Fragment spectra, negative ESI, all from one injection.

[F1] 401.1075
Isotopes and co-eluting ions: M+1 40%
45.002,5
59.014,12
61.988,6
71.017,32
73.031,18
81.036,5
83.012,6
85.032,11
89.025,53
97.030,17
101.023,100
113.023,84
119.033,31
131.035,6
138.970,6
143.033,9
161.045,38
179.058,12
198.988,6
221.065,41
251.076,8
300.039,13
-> Ion C17H21O11-, likely [M-H]- of C17H22O11; structure open. RT 6.2 min.

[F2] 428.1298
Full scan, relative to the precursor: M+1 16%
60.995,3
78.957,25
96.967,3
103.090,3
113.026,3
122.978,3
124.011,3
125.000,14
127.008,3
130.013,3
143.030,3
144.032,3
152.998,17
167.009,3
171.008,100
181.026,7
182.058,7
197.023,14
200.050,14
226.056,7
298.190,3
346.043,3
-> Candidate ion formulas, none certain: C18H26N3O5S2-, score 0.34. RT 6.1 min.

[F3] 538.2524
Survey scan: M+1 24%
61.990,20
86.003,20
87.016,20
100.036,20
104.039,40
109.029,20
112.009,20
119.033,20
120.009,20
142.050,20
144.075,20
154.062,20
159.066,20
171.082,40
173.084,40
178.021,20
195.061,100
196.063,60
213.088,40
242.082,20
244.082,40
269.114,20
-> Candidate ion formulas, none certain: C30H37FN3O3S-, score 0.33. RT 6.1 min.

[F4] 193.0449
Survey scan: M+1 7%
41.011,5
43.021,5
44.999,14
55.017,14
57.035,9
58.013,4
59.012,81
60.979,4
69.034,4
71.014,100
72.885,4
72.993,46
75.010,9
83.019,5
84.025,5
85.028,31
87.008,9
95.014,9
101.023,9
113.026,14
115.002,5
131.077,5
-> By mass alone: 87.008 C3H3O3-, 72.993 C2HO3-. RT 6.2 min.

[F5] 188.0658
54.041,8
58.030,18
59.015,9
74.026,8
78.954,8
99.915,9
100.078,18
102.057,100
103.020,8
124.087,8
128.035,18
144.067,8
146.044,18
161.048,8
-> Candidate ion formulas, none certain: C6H10N3O4-, score 0.43. By mass alone: 74.026 C2H4NO2-, 59.015 C2H3O2-, 58.030 C2H4NO-. RT 6.2 min.

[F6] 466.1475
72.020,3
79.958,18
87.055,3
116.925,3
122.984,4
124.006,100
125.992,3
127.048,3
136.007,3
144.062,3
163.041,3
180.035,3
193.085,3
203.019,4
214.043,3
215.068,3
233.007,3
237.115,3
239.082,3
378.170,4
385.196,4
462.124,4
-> Candidate ion formulas, none certain: C17H28N3O10S-, score 0.10. RT 6.2 min.

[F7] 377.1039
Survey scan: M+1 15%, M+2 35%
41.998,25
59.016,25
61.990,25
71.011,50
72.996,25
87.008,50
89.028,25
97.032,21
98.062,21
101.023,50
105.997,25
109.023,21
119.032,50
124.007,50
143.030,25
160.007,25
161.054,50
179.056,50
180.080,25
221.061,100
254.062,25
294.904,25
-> By mass alone: 87.008 C3H3O3-. RT 6.2 min.

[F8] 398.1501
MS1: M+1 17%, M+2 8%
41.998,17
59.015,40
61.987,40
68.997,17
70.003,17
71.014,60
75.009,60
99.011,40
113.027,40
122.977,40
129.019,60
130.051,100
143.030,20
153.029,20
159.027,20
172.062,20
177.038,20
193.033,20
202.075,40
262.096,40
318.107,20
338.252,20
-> By mass alone: 99.011 C4H3O3-, 75.009 C2H3O3-, 71.014 C3H3O2-, 59.015 C2H3O2-. RT 6.2 min.

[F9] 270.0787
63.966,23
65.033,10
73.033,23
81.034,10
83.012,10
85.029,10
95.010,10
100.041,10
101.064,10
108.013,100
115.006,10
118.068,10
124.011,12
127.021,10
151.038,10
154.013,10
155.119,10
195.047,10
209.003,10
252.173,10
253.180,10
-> By mass alone: 118.068 C8H8N-, 100.041 C4H6NO2-. RT 6.2 min.

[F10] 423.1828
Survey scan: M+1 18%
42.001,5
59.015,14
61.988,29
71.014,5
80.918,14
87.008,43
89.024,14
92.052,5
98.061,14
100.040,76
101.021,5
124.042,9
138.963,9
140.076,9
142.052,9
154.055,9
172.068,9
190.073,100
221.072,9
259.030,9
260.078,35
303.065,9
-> By mass alone: 89.024 C3H5O3-, 87.008 C3H3O3-, 59.015 C2H3O2-. RT 6.2 min.

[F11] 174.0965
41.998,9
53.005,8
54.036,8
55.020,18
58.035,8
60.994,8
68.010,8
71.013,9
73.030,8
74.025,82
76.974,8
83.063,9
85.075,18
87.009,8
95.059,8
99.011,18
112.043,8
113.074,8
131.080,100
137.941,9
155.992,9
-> By mass alone: 55.020 C3H3O-, 54.036 C3H4N-. RT 6.2 min.

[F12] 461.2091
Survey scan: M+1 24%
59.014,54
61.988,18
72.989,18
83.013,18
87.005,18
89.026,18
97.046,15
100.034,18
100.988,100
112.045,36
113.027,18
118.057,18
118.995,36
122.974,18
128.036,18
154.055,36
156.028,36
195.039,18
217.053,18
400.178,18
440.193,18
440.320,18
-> By mass alone: 128.036 C5H6NO3-, 59.014 C2H3O2-. RT 6.1 min.

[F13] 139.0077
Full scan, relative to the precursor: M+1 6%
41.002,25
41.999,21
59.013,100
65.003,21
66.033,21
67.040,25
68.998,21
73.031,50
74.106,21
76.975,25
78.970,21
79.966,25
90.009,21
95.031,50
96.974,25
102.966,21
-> By mass alone: 73.031 C3H5O2-, 59.013 C2H3O2-. RT 6.2 min.

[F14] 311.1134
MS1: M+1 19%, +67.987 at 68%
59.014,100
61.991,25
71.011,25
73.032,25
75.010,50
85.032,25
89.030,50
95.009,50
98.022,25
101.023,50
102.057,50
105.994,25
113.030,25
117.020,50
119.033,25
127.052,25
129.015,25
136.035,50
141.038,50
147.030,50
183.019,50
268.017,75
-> By mass alone: 102.057 C4H8NO2-, 75.010 C2H3O3-, 59.014 C2H3O2-. RT 6.2 min.

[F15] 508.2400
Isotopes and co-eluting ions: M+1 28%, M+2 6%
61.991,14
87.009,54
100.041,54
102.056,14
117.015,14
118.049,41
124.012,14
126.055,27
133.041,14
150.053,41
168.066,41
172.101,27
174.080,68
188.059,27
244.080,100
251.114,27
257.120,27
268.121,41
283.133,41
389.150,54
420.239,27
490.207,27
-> By mass alone: 102.056 C4H8NO2-, 87.009 C3H3O3-. RT 6.2 min.

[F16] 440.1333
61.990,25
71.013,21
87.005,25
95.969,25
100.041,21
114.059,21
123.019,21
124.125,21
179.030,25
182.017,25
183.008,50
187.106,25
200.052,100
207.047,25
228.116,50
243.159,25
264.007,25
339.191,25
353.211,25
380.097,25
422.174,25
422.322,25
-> By mass alone: 100.041 C4H6NO2-, 71.013 C3H3O2-. The spectrum may be mixed. RT 6.1 min.

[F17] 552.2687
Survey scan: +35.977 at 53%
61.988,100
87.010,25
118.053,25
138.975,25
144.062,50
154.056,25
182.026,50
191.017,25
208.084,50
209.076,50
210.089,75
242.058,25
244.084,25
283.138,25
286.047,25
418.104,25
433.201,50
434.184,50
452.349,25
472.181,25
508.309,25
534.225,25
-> By mass alone: 87.010 C3H3O3-. RT 6.1 min.

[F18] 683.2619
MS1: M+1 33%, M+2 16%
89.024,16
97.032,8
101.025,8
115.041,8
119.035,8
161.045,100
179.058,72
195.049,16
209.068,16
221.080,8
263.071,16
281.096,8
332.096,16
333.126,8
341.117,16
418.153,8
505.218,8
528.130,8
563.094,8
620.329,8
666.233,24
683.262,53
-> By mass alone: 115.041 C5H7O3-, 89.024 C3H5O3-. Commonly read as 89.024 (lactate), though other structures fit. RT 6.2 min.

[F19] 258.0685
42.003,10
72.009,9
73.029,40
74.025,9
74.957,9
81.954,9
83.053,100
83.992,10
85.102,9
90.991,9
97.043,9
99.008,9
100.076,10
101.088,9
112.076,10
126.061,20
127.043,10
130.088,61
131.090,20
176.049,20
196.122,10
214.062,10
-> By mass alone: 74.025 C2H4NO2-, 73.029 C3H5O2-, 72.009 C2H2NO2-. RT 6.2 min.

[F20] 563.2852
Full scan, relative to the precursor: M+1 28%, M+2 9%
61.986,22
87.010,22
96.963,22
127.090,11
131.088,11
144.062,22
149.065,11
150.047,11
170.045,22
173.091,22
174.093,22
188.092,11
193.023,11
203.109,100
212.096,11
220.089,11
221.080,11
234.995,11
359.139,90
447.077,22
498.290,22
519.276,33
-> By mass alone: 131.088 C10H11-, 87.010 C3H3O3-. RT 6.2 min.

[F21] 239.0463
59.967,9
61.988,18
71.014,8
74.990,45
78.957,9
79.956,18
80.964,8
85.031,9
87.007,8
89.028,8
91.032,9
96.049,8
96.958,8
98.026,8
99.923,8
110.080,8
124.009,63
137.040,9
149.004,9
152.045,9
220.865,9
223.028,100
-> By mass alone: 98.026 C4H4NO2-, 85.031 C4H5O2-, 71.014 C3H3O2-. RT 6.2 min.

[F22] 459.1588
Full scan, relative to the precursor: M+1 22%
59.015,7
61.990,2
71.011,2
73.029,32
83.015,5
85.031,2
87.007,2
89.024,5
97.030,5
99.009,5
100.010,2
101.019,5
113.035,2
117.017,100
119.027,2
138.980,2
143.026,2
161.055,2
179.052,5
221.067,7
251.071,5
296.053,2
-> By mass alone: 73.029 C3H5O2-, 59.015 C2H3O2-. RT 6.2 min.

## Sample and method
Source: Haliotis discus hannai
Instrument: ABI Sciex 5600 TripleTOF
Treatment: 31 °C acute heat for 3 hours
Method: negative ion mode, HILIC
Material: hepatopancreas
Acclimation: 30 °C for 62 days
Run details: heat exposure: group H exposure to 31°C for 3hours; chromatography: HILIC; Acquity UPLC BEH Amide (100 x 2.1mm, 1.7µm)
Study: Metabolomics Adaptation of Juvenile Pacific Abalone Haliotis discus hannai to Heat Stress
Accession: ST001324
